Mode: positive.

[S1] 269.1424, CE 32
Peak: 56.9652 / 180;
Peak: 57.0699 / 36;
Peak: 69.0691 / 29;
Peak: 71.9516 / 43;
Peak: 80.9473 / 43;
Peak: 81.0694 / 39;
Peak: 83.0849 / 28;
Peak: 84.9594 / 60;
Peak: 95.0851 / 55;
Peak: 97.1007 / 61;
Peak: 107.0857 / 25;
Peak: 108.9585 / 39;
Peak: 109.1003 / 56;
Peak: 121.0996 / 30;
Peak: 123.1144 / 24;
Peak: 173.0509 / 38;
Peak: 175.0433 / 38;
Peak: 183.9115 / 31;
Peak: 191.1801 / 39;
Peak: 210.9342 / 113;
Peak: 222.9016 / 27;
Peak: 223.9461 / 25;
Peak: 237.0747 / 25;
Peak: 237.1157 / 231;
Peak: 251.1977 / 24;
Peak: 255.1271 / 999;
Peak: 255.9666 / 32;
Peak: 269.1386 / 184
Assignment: Fragments with one fitting formula: 95.0851 C7H11+. No formula scored well. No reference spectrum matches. The spectrum may be mixed. tR 885 s.

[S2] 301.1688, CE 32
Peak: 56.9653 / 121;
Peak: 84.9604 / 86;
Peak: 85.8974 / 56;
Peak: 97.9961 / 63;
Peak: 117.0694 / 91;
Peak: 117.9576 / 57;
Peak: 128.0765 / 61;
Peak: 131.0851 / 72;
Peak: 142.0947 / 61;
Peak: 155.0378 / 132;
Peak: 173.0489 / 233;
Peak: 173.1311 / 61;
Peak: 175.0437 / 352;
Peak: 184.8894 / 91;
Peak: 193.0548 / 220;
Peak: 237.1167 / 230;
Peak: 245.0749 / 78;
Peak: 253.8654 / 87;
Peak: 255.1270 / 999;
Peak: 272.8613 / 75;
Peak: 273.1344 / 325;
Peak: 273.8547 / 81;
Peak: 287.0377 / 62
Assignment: Ion formula probably C12H28O6P+. The selected precursor is its M+2 isotope peak. The spectrum may be mixed. tR 886 s.

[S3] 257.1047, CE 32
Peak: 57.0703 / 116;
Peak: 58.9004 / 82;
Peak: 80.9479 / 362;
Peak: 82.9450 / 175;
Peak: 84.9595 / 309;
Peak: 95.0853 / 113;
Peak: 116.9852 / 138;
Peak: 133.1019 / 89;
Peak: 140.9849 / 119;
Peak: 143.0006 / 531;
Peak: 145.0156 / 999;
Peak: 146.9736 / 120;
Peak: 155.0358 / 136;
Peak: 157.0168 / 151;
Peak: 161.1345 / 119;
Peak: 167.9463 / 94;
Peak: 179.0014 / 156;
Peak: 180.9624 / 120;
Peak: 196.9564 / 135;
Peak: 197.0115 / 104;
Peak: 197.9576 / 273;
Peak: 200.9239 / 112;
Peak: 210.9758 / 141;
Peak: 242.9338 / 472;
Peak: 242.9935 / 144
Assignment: Fragments with one fitting formula: 133.1019 C10H13+, 95.0853 C7H11+, 57.0703 C4H9+. No formula scored well. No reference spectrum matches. The spectrum may be mixed. tR 886 s.

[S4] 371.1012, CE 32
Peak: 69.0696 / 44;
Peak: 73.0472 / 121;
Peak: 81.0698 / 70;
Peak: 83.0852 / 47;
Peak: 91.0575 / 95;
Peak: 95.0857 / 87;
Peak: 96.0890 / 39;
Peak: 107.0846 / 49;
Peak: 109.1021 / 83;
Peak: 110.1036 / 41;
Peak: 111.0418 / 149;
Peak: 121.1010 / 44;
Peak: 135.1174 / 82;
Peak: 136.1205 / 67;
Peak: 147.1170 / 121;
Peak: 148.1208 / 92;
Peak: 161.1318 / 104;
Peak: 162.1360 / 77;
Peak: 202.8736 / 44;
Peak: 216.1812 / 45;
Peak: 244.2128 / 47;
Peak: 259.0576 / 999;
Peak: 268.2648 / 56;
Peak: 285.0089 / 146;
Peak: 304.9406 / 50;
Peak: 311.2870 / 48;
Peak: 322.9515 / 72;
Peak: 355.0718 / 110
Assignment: Fragments with one fitting formula: 147.1170 C11H15+, 135.1174 C10H15+, 95.0857 C7H11+, 81.0698 C6H9+. No formula scored well. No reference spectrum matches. The spectrum may be mixed. tR 887 s.

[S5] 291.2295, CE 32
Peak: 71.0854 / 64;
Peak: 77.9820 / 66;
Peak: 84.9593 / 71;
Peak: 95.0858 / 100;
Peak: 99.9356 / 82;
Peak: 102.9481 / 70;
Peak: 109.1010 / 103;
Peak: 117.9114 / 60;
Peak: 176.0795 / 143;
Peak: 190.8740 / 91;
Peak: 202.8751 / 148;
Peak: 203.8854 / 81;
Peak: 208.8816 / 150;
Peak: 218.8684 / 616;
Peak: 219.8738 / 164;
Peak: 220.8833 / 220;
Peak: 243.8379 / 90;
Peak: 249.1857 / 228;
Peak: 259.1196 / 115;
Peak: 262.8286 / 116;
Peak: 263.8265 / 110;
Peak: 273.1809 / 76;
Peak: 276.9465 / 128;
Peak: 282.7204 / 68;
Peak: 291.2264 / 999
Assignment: Fragments with one fitting formula: 109.1010 C8H13+, 95.0858 C7H11+, 71.0854 C5H11+. No formula scored well. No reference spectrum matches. The spectrum may be mixed. tR 888 s.

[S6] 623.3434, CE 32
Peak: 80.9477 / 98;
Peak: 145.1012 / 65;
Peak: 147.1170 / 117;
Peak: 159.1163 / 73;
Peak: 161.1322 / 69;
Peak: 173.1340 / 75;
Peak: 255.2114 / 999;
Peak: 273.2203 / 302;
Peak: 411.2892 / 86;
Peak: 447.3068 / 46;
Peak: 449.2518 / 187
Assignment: Ion C33H51O11+, likely [M+H]+ of C33H50O11; structure open. tR 889 s.
Fragment ions: 411.2892: C27H39O3+; 255.2114: C19H27+; 161.1322: C12H17+; 159.1163: C12H15+; 147.1170: C11H15+; 145.1012: C11H13+

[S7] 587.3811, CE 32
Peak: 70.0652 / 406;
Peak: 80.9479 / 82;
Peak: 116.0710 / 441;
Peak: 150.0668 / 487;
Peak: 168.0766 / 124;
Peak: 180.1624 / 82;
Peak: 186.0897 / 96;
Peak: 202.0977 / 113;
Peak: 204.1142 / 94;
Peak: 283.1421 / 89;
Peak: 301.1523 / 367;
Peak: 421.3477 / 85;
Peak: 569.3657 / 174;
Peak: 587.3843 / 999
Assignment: Fragments with one fitting formula: 168.0766 C7H10N3O2+, 116.0710 C5H10NO2+, 70.0652 C4H8N+. Often a marker: 70.0652 (proline immonium); isomers are possible. Formula candidates: C32H51N4O6+ (score 0.12, explains 87%). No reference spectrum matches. tR 889 s.

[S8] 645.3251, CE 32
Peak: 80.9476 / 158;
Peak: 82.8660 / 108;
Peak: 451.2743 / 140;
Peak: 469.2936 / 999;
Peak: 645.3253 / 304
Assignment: Ion formula probably C33H50NaO11+. tR 889 s.
Fragment ions: 645.3253: precursor; 469.2936: C27H42NaO5+

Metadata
Species: Homo sapiens
Acquired on: Thermo Q Exactive HF-X Orbitrap
Material: NIST SRM 1950 blood plasma
Run type: standard
This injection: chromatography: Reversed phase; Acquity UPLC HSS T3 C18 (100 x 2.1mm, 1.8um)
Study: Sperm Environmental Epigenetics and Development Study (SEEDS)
